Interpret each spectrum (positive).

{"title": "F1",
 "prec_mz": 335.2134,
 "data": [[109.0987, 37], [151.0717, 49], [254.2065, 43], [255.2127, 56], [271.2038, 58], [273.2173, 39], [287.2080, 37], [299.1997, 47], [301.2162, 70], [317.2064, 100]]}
Tentative composition C20H29O4+. The selected precursor is its M+2 isotope peak. Observed at 5.4 min.

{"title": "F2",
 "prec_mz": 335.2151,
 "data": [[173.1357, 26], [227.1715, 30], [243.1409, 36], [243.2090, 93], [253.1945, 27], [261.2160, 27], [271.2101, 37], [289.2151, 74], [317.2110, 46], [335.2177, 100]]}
Tentative composition C15H31N2O6+. The call may need more than this one scan. Observed at 4.5 min.

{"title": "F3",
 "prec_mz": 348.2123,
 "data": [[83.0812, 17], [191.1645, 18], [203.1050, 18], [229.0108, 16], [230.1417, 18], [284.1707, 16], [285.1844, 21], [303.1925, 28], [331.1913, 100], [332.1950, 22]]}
Tentative composition C20H30NO4+. This scan alone may not settle the call. Observed at 4.4 min.

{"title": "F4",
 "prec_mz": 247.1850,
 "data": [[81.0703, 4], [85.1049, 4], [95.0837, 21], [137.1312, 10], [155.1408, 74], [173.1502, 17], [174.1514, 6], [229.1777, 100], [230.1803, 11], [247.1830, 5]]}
Unassigned. Observed at 5.1 min.

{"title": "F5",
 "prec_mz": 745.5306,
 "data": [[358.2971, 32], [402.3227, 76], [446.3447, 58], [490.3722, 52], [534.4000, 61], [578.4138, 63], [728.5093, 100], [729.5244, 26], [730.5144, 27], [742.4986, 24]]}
Mass differences fit NH3 to 728.5093. Observed at 5.4 min.

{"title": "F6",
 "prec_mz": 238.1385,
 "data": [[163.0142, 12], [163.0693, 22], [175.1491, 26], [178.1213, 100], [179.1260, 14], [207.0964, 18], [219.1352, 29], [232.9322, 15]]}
Candidate ion formulas, none certain: C8H20N3O5+, score 0.09. Mass differences fit CH5N to 207.0964. Observed at 4.5 min.

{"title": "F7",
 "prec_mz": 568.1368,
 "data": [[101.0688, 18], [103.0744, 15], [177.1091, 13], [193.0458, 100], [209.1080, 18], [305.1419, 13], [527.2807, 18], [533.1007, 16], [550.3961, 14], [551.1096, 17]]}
Mass differences fit NH3 to 551.1096, H2O + NH3 to 533.1007. Observed at 5.0 min.

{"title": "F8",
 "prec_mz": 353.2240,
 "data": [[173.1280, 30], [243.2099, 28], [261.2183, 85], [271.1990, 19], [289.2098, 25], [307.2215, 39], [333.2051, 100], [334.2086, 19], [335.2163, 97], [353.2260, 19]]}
Tentative composition C20H31O5+. The selected precursor is its M+2 isotope peak. Observed at 4.6 min.

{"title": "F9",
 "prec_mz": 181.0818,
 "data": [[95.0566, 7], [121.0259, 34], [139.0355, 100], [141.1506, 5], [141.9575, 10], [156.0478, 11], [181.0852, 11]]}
Tentative composition C8H14NaO3+. This scan alone may not settle the call. Observed at 4.3 min.
Structure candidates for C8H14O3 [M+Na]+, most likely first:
  0.26 Propyl levulinate, CCCOC(=O)CCC(C)=O
  0.74 other

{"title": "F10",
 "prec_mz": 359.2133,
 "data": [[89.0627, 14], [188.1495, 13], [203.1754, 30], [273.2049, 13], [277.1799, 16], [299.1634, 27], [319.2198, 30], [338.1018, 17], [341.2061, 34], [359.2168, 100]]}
Tentative composition C21H28FN2O2+. Observed at 4.3 min.

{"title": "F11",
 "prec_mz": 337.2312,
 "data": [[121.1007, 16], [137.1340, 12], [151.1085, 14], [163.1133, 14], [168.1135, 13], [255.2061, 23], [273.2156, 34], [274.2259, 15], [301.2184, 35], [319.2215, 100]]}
Tentative composition C20H31O4+. The selected precursor is its M+2 isotope peak. Observed at 5.2 min.

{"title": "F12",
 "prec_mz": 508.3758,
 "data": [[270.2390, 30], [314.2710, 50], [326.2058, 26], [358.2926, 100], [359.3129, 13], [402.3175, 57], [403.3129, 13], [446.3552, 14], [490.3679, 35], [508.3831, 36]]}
Tentative composition C28H55KNO4+. Another ion of the same compound would help confirm this. Observed at 5.4 min.

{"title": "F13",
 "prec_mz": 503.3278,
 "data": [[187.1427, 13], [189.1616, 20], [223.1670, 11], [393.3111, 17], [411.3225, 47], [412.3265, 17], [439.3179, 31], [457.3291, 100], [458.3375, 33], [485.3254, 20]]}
Unknown. Observed at 5.5 min.

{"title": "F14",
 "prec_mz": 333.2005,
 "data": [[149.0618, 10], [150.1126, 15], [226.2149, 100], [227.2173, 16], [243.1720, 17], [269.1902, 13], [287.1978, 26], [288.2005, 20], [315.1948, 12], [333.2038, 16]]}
Candidate ion formulas, none certain: C15H29N2O6+, score 0.45. Observed at 5.4 min.

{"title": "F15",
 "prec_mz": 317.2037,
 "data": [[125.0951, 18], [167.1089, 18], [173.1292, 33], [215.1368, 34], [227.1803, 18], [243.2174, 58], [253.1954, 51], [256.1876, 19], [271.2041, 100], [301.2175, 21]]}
Tentative composition C15H29N2O5+. The call may need more than this one scan. Observed at 4.9 min.

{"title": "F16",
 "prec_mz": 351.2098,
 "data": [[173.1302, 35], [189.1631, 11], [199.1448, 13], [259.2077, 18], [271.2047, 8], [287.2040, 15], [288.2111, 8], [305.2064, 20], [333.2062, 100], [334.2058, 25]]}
Tentative composition C20H29O5+. The selected precursor is its M+2 isotope peak. Observed at 4.6 min.

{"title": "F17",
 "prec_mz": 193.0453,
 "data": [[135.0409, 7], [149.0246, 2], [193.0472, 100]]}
Tentative composition C8H10NaO4+. This scan alone may not settle the call. Observed at 4.1 min.

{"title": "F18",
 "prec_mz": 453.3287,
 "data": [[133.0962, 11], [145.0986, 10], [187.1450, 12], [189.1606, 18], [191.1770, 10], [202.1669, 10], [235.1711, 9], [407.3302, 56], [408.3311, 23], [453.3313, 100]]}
Candidate ion formulas, none certain: C25H45N2O5+, score 0.29. Observed at 5.0 min.

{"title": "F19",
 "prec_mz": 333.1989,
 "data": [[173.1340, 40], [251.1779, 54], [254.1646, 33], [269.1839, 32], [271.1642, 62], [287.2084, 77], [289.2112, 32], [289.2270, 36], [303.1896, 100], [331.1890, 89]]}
Candidate ion formulas, none certain: C15H29N2O6+, score 0.16. Mass differences fit CH2O to 303.1896, CO2 to 289.2112, CH2O2 + H2O to 269.1839. Observed at 4.4 min.

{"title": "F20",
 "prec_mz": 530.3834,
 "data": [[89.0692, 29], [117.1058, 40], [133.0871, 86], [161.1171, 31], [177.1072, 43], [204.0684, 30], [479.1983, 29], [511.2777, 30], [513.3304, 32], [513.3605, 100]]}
Fragment formulas: 513.3605 C32H49O5+, 161.1171 C8H17O3+. Tentative composition C32H52NO5+. Observed at 4.1 min.

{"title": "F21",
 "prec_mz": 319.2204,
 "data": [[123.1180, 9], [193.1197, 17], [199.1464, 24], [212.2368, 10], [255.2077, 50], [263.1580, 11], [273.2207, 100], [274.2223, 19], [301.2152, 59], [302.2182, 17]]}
Mass differences fit C4H8 to 263.1580. By mass alone: 123.1180 C9H15+. Observed at 4.8 min.

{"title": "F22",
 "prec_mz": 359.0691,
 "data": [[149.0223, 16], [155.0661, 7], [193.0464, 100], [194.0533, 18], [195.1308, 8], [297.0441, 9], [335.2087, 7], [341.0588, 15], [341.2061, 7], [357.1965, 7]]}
Candidate ion formulas, none certain: C13H15N2O10+, score 0.18. Mass differences fit H2O to 341.0588. Observed at 4.1 min.

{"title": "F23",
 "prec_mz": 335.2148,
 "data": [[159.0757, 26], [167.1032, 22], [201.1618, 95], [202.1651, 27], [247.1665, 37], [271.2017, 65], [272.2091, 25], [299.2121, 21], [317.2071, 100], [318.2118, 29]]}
Candidate ion formulas, none certain: C15H31N2O6+, score 0.75. Top candidate: [M+H]+ of C15H30N2O6. Observed at 5.1 min.

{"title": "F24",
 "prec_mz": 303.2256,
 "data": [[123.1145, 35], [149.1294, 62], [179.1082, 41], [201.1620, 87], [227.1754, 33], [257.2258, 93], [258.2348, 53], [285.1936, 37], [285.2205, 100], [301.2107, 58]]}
Tentative composition C20H29O2+. The selected precursor is its M+2 isotope peak. Observed at 5.3 min.

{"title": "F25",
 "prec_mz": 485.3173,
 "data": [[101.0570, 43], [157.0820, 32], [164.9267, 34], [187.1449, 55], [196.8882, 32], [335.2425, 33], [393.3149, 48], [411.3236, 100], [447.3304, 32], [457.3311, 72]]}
Unknown. Observed at 5.5 min.

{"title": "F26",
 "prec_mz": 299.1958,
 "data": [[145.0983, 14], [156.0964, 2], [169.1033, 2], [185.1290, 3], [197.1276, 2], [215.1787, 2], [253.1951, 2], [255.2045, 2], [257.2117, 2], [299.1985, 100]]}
Candidate ion formulas, none certain: C15H27N2O4+, score 0.14. Mass differences fit CO2 to 255.2045. Observed at 4.9 min.

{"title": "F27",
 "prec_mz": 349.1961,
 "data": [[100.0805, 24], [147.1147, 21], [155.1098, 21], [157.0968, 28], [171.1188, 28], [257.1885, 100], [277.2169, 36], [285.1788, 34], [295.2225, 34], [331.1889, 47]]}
Tentative composition C20H29O5+. This scan alone may not settle the call. Some main peaks are unassigned, so the spectrum may be mixed. Observed at 4.2 min.

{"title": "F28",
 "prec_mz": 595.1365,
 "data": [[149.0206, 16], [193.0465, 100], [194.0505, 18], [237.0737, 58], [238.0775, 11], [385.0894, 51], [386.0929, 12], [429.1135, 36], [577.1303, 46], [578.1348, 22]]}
Tentative composition C30H27O13+. This scan alone may not settle the call. Observed at 5.1 min.
Structure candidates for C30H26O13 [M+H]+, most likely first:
  0.28 O=C(O)c1ccc(C(=O)OCCOC(=O)c2ccc(C(=O)OCCOC(=O)c3ccc(C(=O)OCCO)cc3)cc2)cc1
  0.72 other

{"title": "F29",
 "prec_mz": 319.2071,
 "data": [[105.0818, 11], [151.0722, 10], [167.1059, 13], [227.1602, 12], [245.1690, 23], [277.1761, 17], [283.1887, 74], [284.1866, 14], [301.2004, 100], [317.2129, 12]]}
Not annotated. Observed at 4.3 min.

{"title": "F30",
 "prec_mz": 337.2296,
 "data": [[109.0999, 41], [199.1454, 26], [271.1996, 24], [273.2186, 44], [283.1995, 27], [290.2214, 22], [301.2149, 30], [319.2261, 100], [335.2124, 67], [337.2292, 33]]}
Tentative composition C20H31O4+. The selected precursor is its M+2 isotope peak. Observed at 4.8 min.

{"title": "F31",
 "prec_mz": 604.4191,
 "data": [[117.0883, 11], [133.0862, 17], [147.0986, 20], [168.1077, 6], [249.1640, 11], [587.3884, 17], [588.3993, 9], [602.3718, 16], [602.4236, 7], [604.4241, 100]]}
Mass differences fit NH3 to 587.3884. Observed at 3.9 min.

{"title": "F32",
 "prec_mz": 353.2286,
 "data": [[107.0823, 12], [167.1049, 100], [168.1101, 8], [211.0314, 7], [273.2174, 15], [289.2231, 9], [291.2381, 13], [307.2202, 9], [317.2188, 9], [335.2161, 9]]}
Tentative composition C20H33O5+. This scan alone may not settle the call. Observed at 5.3 min.

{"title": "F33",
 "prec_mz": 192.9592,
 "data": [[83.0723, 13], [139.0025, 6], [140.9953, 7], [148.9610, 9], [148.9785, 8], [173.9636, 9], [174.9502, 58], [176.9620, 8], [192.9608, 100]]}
Candidate ion formulas, none certain: C4H6BrN2O2+, score 0.14. Observed at 4.0 min.

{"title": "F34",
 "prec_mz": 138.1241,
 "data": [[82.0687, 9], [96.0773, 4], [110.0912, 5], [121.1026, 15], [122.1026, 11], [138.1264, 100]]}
Tentative composition C7H17NNa+. This scan alone may not settle the call. Observed at 4.7 min.

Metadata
Organism or sample type: Homo sapiens
MS platform: maXis
Study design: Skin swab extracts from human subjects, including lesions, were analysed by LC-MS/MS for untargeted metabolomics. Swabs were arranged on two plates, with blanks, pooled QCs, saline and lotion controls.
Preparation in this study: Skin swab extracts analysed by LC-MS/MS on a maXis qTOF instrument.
Sample: material: skin swab extract
Title: skin swabs
